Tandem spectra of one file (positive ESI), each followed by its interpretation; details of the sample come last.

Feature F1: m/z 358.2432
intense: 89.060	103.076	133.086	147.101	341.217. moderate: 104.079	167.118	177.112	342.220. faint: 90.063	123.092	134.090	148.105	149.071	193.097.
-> Mass differences fit NH3 to 341.217. [M+NH4]+ of C15H32O8, probably COCCOCCOCCOCCOCCOCCOCCO. Class: Organooxygen compounds. (p = 0.76). Elutes at 135 s.
Structure candidates for C15H32O8 [M+NH4]+, most likely first: 0.76 COCCOCCOCCOCCOCCOCCOCCO; 0.24 something else

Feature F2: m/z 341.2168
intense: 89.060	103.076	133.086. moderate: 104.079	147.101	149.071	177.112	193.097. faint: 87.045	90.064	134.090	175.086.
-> Tentatively COCCOCCOCCOCCOCCOCCOCCO or a related isomer (C15H32O8, [M+H]+). (p = 0.52). Elutes at 135 s.
Structure candidates for C15H32O8 [M+H]+, most likely first: 0.41 COCCOCCOCCOCCOCCOCCOCCO; 0.59 something else

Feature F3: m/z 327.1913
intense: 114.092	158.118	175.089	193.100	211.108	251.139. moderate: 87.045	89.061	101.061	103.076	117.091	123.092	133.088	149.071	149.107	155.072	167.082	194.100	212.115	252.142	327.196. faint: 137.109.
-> Small ions: 149.107 C9H13N2+, 123.092 C7H11N2+, 103.076 C5H11O2+. No confident formula. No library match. Elutes at 137 s.

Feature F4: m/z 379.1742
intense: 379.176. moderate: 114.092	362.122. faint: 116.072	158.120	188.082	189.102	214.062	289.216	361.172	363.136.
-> Ion formula probably C19H24N4NaO3+. (p = 0.61). Elutes at 137 s.

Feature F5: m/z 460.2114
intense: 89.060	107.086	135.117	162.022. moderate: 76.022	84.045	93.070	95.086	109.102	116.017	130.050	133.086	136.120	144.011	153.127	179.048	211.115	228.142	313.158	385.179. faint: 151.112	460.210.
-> Likely formula C20H33N3O7S ([M+H]+, ion C20H34N3O7S+). (p = 0.75). Elutes at 139 s.

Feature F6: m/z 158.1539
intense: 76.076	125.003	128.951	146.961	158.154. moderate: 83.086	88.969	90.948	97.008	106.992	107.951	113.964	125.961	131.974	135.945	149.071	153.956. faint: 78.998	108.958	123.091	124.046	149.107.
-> Likely formula C9H19NO ([M+H]+, ion C9H20NO+). Some main peaks are unassigned, so the spectrum may be mixed. Elutes at 140 s.

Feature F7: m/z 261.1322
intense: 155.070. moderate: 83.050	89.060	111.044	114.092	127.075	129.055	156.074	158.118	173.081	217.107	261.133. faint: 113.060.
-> Reads as magnesium adduct ion (MgC12H19N3O2+). (p = 0.65). Elutes at 140 s.

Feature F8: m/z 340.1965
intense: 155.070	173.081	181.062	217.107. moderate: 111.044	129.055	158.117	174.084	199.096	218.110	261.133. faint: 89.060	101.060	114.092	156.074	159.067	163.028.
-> Likely formula C14H26O8 ([M+NH4]+, ion C14H30NO8+). Some main peaks are unassigned, so the spectrum may be mixed. Elutes at 141 s.

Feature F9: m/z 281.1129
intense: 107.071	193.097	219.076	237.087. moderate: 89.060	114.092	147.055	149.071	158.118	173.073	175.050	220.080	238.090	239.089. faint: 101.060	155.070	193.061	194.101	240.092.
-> Ion formula probably C13H17N2O5+. This ion alone may not settle the call. (p = 0.51). Elutes at 142 s.

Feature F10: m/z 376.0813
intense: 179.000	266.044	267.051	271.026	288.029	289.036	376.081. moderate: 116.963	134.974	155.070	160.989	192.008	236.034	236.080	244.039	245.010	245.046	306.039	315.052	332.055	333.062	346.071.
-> Mass differences fit CH2O to 346.071, C5H8O4 to 244.039. Tentative formulas, best first: C13H18N3O8S+ 0.64. The first would be C13H17N3O8S as [M+H]+. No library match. Elutes at 142 s.

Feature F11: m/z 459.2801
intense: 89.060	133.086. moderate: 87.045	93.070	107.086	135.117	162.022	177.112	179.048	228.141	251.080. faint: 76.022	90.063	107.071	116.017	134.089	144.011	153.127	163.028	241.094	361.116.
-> [M+H]+ of C20H42O11; best candidate, uncertain: decaethylene glycol, OCCOCCOCCOCCOCCOCCOCCOCCOCCOCCO. Class: Organooxygen compounds. (p = 0.69). Elutes at 143 s.
Structure candidates for C20H42O11 [M+H]+, most likely first: 0.69 decaethylene glycol, OCCOCCOCCOCCOCCOCCOCCOCCOCCOCCO; 0.31 something else

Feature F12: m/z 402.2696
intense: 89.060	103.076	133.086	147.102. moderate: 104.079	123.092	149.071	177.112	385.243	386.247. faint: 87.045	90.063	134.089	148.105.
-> Mass differences fit NH3 to 385.243. [M+NH4]+ of C17H36O9, probably COCCOCCOCCOCCOCCOCCOCCOCCO. Class: Organooxygen compounds. (p = 0.77). Elutes at 144 s.
Structure candidates for C17H36O9 [M+NH4]+, most likely first: 0.77 COCCOCCOCCOCCOCCOCCOCCOCCO; 0.23 something else

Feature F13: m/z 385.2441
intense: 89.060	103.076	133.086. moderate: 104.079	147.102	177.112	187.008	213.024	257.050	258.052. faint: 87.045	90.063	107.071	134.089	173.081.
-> [M+H]+ of C17H36O9; best candidate, uncertain: COCCOCCOCCOCCOCCOCCOCCOCCO. (p = 0.52). Elutes at 144 s.
Structure candidates for C17H36O9 [M+H]+, most likely first: 0.52 COCCOCCOCCOCCOCCOCCOCCOCCO; 0.48 something else

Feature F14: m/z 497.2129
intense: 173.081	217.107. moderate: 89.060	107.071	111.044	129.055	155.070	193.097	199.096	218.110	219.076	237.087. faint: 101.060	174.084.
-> Reads as magnesium adduct ion (MgC17H37N4O9S+). (p = 0.82). Elutes at 144 s.

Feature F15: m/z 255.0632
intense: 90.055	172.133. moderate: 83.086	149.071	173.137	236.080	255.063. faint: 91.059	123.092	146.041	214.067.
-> Ion formula C10H16KO5+; adduct and structure open. This ion alone may not settle the call. Some main peaks are unassigned, so the spectrum may be mixed. Elutes at 146 s.

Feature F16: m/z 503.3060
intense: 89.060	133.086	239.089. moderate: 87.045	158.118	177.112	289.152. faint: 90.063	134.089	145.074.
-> [M+H]+ of C22H46O12; best candidate, uncertain: undecaethylene glycol, OCCOCCOCCOCCOCCOCCOCCOCCOCCOCCOCCO. Class: Organooxygen compounds. (p = 0.61). Elutes at 149 s.
Structure candidates for C22H46O12 [M+H]+, most likely first: 0.61 undecaethylene glycol, OCCOCCOCCOCCOCCOCCOCCOCCOCCOCCOCCO; 0.39 something else

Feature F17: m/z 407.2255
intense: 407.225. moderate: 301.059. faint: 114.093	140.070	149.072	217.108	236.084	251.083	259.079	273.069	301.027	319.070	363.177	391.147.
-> Ion formula probably C17H36NaO9+. This ion alone may not settle the call. Elutes at 150 s.

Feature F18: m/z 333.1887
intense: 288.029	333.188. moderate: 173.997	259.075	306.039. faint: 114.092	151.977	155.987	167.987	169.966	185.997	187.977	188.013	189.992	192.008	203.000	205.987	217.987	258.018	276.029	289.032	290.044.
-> Ion formula probably C14H30NaO7+. This ion alone may not settle the call. Elutes at 150 s.

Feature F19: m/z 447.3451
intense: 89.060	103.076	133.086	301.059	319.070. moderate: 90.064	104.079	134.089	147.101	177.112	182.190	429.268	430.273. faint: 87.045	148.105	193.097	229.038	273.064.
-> Small ions: 103.076 C5H11O2+, 89.060 C4H9O2+. Possible markers: 89.060 (polyethylene glycol unit). No confident formula. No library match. Elutes at 150 s.

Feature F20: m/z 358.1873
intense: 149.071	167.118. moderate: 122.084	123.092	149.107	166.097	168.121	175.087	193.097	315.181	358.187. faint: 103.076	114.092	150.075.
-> Likely formula C18H23N5O3 ([M+H]+, ion C18H24N5O3+). (p = 0.86). Elutes at 152 s.

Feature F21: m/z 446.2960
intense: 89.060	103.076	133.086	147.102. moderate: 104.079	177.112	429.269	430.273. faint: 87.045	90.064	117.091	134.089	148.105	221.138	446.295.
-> Mass differences fit NH3 to 429.269. [M+NH4]+ of C19H40O10, probably nonaethylene glycol monomethyl ether, COCCOCCOCCOCCOCCOCCOCCOCCOCCO. (p = 0.73). Elutes at 153 s.
Structure candidates for C19H40O10 [M+NH4]+, most likely first: 0.73 nonaethylene glycol monomethyl ether, COCCOCCOCCOCCOCCOCCOCCOCCOCCO; 0.27 something else

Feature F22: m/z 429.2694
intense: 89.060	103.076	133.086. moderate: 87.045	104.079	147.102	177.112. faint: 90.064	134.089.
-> [M+H]+ of C19H40O10, probably nonaethylene glycol monomethyl ether, COCCOCCOCCOCCOCCOCCOCCOCCOCCO. (p = 0.76). Elutes at 153 s.
Structure candidates for C19H40O10 [M+H]+, most likely first: 0.76 nonaethylene glycol monomethyl ether, COCCOCCOCCOCCOCCOCCOCCOCCOCCO; 0.24 something else

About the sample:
Organism: Homo sapiens
MS platform: Q Exactive
Study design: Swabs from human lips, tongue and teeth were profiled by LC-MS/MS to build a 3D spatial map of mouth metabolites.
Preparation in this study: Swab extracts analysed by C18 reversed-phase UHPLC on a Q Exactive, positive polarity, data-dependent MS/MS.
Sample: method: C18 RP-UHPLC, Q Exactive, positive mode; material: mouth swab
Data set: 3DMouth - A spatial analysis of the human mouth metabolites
